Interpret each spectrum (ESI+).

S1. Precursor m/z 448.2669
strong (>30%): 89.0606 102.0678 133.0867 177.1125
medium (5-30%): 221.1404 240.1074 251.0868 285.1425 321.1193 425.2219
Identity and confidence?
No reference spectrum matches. No formula scored well. Fragments with one fitting formula: 89.0606 C4H9O2+. Elutes at 3.3 min.

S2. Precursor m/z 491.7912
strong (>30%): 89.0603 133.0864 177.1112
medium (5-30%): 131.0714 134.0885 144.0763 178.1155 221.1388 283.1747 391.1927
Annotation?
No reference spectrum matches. No formula scored well. Fragments with one fitting formula: 144.0763 C5H10N3O2+, 131.0714 C6H11O3+, 89.0603 C4H9O2+. Elutes at 3.4 min.

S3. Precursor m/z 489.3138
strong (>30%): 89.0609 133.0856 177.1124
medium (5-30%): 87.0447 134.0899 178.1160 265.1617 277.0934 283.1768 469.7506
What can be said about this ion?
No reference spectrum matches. No formula scored well. Fragments with one fitting formula: 87.0447 C4H7O2+. Elutes at 3.4 min.

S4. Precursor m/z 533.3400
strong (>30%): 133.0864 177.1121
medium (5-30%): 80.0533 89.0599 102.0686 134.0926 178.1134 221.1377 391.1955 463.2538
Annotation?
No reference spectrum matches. No formula scored well. Fragments with one fitting formula: 89.0599 C4H9O2+. Elutes at 3.5 min.

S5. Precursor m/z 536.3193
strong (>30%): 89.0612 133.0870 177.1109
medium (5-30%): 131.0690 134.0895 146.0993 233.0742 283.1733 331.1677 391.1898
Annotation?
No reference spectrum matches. No formula scored well. Elutes at 3.5 min.

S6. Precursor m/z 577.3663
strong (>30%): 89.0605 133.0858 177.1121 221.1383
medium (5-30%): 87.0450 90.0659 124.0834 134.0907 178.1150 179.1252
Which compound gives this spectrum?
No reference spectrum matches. No formula scored well. Fragments with one fitting formula: 89.0605 C4H9O2+, 87.0450 C4H7O2+. Elutes at 3.6 min.

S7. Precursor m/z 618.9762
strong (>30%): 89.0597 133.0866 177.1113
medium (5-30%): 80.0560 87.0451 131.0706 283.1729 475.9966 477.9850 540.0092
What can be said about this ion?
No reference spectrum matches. No formula scored well. Fragments with one fitting formula: 89.0597 C4H9O2+, 87.0451 C4H7O2+. Elutes at 4.3 min.

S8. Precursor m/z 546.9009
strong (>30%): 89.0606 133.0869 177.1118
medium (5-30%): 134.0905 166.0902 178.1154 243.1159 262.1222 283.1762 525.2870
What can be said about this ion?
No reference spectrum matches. No formula scored well. Fragments with one fitting formula: 89.0606 C4H9O2+. Elutes at 4.5 min.

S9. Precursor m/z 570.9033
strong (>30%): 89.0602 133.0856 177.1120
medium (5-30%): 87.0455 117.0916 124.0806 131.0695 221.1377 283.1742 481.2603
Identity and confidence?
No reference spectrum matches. No formula scored well. Fragments with one fitting formula: 117.0916 C6H13O2+, 89.0602 C4H9O2+. Elutes at 4.5 min.

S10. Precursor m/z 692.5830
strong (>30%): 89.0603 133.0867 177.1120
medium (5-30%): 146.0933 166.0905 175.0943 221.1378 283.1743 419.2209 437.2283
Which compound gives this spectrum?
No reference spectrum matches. No formula scored well. Fragments with one fitting formula: 89.0603 C4H9O2+. Elutes at 4.5 min.

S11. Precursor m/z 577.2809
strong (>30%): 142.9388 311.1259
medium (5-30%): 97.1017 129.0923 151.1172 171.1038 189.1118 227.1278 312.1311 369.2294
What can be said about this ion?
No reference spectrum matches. No formula scored well. Fragments with one fitting formula: 97.1017 C7H13+. Elutes at 5.2 min.

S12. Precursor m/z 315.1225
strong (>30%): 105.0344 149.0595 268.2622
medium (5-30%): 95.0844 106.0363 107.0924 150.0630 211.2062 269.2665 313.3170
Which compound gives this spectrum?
Tentatively Diethylene glycol dibenzoate, O=C(OCCOCCOC(=O)c1ccccc1)c1ccccc1 (C18H18O5, [M+H]+). Confidence 0.62. Elutes at 5.4 min.
Assigned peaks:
- 105.0344 C7H5O+
- 149.0595 C9H9O2+
Structure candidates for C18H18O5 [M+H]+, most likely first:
- 0.62 Diethylene glycol dibenzoate, O=C(OCCOCCOC(=O)c1ccccc1)c1ccccc1
- 0.09 2-[2-(2-benzoyloxyethoxy)ethyl]benzoic acid, O=C(OCCOCCc1ccccc1C(=O)O)c1ccccc1
- 0.29 other

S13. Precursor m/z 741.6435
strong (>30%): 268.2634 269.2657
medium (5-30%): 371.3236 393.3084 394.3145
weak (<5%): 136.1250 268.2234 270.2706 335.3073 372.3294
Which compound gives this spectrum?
Best ion formula, uncertain: C42H85N4O6+. Confidence 0.81. Elutes at 5.4 min.
Assigned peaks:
- 268.2634 C17H34NO+
- 393.3084 C18H41N4O5+
Structure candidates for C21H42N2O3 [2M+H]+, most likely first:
- 0.30 Myristamidopropyl betaine, CCCCCCCCCCCCCC(=O)NCCC[N+](C)(C)CC(=O)[O-]
- 0.70 other

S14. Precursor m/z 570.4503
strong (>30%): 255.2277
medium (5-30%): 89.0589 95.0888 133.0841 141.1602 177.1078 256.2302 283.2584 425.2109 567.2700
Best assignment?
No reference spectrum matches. No formula scored well. Fragments with one fitting formula: 89.0589 C4H9O2+. Elutes at 6.7 min.

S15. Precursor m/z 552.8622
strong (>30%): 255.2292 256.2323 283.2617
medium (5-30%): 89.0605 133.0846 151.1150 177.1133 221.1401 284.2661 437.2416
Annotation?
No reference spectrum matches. No formula scored well. Fragments with one fitting formula: 89.0605 C4H9O2+. Elutes at 6.7 min.

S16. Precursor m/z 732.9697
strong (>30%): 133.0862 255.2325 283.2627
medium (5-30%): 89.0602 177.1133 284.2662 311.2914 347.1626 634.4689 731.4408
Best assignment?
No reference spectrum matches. No formula scored well. Fragments with one fitting formula: 89.0602 C4H9O2+. Elutes at 6.8 min.

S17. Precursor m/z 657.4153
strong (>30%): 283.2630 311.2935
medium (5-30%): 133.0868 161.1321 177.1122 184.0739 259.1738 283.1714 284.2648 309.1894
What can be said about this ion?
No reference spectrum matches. No formula scored well. Fragments with one fitting formula: 161.1321 C12H17+. Elutes at 6.9 min.

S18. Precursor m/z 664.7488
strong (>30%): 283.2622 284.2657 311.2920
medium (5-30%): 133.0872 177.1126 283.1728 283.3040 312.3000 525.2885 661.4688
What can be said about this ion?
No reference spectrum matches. No formula scored well. Elutes at 7.0 min.

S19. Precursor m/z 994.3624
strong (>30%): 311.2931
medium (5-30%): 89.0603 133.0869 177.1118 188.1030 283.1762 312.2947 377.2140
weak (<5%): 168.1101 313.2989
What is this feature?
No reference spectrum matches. No formula scored well. Fragments with one fitting formula: 89.0603 C4H9O2+. Elutes at 7.1 min.

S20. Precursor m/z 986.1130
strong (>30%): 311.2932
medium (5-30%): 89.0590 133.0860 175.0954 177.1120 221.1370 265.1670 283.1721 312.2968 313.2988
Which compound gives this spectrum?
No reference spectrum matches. No formula scored well. Fragments with one fitting formula: 89.0590 C4H9O2+. Elutes at 7.1 min.

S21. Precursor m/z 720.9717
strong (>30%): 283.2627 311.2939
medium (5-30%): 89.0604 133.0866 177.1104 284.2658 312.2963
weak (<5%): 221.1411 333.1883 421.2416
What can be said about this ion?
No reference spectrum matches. No formula scored well. Fragments with one fitting formula: 89.0604 C4H9O2+. Elutes at 7.2 min.

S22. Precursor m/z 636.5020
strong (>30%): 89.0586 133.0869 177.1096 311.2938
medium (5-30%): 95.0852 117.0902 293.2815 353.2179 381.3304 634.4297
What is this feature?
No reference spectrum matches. No formula scored well. Fragments with one fitting formula: 95.0852 C7H11+. Elutes at 7.6 min.

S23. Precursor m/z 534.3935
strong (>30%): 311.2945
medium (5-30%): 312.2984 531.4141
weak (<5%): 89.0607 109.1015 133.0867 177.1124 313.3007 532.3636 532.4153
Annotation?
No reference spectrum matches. Formula candidates: C35H52NO3+ (score 0.30, explains 43%). Elutes at 7.9 min.

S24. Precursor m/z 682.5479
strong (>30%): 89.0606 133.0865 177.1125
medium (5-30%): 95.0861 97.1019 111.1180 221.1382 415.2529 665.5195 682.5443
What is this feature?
[M+NH4]+ of C36H72O10; a weak lead is CCCCCCCCC=CCCCCCCCCOCCOCCOCCOCCOCCOCCOCCOCCOCCO or something close to it. Likely class: Organooxygen compounds. Confidence 0.56. Elutes at 7.9 min.
Assigned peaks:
- 95.0861 C7H11+
- 97.1019 C7H13+
- 415.2529 C18H39O10+
- 665.5195 C36H73O10+ (NH3 lost)
- 682.5443 precursor
Structure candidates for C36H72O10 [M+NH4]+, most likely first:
- 0.56 CCCCCCCCC=CCCCCCCCCOCCOCCOCCOCCOCCOCCOCCOCCOCCO
- 0.44 other

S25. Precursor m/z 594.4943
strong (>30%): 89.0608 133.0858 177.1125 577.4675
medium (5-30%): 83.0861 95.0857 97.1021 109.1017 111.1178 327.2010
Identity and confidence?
[M+NH4]+ of C32H64O8; a weak lead is CCCCCCCCC=CCCCCCCCCOCCOCCOCCOCCOCCOCCOCCO or something close to it. Confidence 0.50. Elutes at 7.9 min.
Assigned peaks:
- 83.0861 C6H11+
- 95.0857 C7H11+
- 97.1021 C7H13+
- 109.1017 C8H13+
- 111.1178 C8H15+
- 327.2010 C14H31O8+
- 577.4675 C32H65O8+ (NH3 lost)
Structure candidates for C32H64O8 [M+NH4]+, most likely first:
- 0.38 CCCCCCCCC=CCCCCCCCCOCCOCCOCCOCCOCCOCCOCCO
- 0.62 other

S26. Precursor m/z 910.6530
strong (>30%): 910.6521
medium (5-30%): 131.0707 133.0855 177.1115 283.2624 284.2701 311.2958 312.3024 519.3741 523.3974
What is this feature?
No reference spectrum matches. No formula scored well. Fragments with one fitting formula: 131.0707 C6H11O3+. Elutes at 8.3 min.

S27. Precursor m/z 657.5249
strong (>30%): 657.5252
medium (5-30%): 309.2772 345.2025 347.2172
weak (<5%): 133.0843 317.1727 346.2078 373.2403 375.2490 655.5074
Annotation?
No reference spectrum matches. No formula scored well. Elutes at 9.4 min.

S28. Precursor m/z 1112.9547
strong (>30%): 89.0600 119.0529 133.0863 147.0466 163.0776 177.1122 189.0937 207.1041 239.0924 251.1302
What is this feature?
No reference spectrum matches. No formula scored well. Fragments with one fitting formula: 89.0600 C4H9O2+. Elutes at 9.8 min.

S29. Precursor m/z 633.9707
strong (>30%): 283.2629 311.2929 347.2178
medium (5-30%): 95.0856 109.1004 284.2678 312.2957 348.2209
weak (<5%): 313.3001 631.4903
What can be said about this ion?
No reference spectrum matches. No formula scored well. Fragments with one fitting formula: 109.1004 C8H13+, 95.0856 C7H11+. Elutes at 9.9 min.

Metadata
Organism: Homo sapiens
Acquired on: maXis
Study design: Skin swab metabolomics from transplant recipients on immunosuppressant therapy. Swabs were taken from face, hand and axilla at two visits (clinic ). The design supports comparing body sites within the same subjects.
Clinical group: transplant recipients, chronic illness
Extract: methanol 100%
Method: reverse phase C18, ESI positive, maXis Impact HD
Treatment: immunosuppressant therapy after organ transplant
Time: clinic visit
Side: Left
Material: hand skin swab
Data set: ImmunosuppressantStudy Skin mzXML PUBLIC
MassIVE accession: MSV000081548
